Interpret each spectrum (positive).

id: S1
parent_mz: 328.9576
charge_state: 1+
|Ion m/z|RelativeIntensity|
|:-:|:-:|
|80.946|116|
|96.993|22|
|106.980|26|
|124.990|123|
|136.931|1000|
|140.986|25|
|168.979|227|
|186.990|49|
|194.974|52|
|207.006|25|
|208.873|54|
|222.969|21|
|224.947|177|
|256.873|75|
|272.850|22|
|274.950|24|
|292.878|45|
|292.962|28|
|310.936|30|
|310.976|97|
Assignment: Reads as inorganic or metal-containing ion. Eluted at 147 s.

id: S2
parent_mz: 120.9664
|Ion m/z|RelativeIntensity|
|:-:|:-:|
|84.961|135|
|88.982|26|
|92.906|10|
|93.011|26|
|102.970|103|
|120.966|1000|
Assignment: Reads as inorganic or metal-containing ion. Eluted at 109 s.

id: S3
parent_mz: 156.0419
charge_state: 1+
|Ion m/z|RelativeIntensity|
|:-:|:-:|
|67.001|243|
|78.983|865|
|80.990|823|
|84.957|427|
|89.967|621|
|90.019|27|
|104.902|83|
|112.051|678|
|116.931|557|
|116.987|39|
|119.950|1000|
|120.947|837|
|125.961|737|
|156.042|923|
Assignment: Tentative composition C5H11KNO2+. This ion alone may not settle the call. Some main peaks are unassigned, so the spectrum may be mixed. Eluted at 50 s.

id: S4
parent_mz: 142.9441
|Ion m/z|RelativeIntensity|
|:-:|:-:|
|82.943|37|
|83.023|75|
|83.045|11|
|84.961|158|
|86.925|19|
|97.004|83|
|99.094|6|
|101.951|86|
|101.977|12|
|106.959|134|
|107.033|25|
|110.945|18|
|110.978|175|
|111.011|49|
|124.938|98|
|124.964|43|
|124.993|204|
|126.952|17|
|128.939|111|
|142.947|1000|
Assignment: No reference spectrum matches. No confident formula. Eluted at 228 s.

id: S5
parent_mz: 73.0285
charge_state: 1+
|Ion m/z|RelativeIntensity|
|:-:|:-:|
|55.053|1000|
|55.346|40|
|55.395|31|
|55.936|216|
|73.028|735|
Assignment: Composition C3H5O2+; not identified further. This scan alone may not settle the call. Some main peaks are unassigned, so the spectrum may be mixed. Eluted at 167 s.

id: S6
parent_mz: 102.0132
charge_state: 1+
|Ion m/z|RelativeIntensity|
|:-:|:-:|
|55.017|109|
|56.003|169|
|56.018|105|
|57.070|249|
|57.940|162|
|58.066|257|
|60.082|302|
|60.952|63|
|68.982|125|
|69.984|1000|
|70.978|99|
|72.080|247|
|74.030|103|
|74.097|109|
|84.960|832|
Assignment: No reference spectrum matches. No confident formula. Eluted at 169 s.

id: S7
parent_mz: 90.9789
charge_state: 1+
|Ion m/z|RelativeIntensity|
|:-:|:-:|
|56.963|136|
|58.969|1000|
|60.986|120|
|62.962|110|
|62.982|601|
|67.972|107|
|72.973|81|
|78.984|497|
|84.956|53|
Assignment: Reads as inorganic or metal-containing ion. Eluted at 10 s.

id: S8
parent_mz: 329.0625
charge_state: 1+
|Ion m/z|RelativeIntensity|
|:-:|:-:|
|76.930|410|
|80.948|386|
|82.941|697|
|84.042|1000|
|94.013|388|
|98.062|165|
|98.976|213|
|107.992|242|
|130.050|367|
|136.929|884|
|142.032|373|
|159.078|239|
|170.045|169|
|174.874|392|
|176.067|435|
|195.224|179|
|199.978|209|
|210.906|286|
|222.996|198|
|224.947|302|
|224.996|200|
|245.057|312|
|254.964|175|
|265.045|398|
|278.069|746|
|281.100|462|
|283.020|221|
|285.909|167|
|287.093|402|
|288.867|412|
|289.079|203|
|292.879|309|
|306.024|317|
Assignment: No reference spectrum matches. No confident formula. Neutral losses: C2H6O to 283.020, CH2O2 + H2O to 265.045. Eluted at 175 s.

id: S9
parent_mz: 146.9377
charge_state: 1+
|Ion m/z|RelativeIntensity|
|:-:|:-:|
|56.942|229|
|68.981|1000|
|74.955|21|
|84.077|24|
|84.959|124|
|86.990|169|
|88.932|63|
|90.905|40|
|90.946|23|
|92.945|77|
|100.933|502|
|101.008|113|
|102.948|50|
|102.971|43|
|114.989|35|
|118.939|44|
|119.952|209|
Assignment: Reads as inorganic or metal-containing ion. Eluted at 61 s.

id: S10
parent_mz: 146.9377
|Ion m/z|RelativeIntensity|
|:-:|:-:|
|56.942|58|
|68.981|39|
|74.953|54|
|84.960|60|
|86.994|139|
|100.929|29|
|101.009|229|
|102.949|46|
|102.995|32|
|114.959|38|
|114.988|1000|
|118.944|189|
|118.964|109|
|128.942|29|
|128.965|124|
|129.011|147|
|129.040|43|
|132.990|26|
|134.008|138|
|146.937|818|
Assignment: Reads as inorganic or metal-containing ion. Eluted at 24 s.

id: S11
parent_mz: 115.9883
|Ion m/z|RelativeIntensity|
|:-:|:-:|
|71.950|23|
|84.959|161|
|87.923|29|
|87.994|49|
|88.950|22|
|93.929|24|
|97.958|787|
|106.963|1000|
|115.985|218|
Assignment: Reads as inorganic or metal-containing ion. Eluted at 52 s.

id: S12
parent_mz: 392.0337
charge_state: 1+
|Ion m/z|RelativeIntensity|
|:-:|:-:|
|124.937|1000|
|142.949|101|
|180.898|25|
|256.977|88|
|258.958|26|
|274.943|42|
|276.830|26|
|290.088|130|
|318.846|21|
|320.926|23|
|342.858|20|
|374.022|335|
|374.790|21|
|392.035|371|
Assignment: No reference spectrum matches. Candidate ion formulas, none certain: C14H15N3NaO5S2+ 0.10. Neutral losses: H2O to 374.022. Eluted at 127 s.

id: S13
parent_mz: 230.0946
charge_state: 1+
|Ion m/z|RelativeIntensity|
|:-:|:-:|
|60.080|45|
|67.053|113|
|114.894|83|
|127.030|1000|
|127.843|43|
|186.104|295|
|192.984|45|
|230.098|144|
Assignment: Tentative composition C9H16N3O2S+. The call may need more than this one scan. Some main peaks are unassigned, so the spectrum may be mixed. Eluted at 87 s.

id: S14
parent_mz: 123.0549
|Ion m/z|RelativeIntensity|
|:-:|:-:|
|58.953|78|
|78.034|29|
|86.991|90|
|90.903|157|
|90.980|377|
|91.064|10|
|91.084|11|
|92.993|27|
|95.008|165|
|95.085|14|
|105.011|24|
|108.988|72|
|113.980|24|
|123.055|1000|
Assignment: C6H7N2O+; most likely C6H6N2O as [M+H]+. No structure assigned. Eluted at 183 s.

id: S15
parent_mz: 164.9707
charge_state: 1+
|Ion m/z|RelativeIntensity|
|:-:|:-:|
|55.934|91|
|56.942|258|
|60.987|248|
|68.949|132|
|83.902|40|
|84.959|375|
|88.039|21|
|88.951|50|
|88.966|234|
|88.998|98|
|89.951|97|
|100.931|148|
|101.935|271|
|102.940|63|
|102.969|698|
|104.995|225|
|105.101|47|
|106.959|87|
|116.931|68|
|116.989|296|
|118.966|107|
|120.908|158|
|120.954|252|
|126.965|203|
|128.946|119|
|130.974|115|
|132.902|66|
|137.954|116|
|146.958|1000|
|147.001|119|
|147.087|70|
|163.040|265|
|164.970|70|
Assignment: Reads as inorganic or metal-containing ion. This scan alone may not settle the call. Eluted at 7 s.

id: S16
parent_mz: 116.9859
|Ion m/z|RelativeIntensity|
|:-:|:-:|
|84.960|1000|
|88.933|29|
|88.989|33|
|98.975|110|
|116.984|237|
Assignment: Reads as inorganic or metal-containing ion. Eluted at 124 s.

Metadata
Source: Mus musculus
Mass spectrometer: 6545 Q-TOF LC/MS
Study design: Bronchoalveolar lavage fluid from mice with or without induced acute respiratory distress syndrome (ARDS) was profiled by untargeted LC-MS/MS. ARDS mice received sham, LPS, or engineered extracellular vesicles (IL4 or IL10) treatments, compared with healthy controls.
Preparation in this study: BALF extracted with chloroform-methanol-water (1:3:1); Agilent 6545 Q-TOF, Poroshell 120 SB-C18 reversed-phase column, positive ESI mode, MS1 threshold 1E4, MS2 1E3.
Treatment: ARDS, engineered EVs (IL4)
Latitude and longitude as deposited: 40.00 N, 83.02 W
Health: ARDS
Extract: chloroform-methanol-water (1:3:1)
Material: bronchoalveolar lavage fluid
Project: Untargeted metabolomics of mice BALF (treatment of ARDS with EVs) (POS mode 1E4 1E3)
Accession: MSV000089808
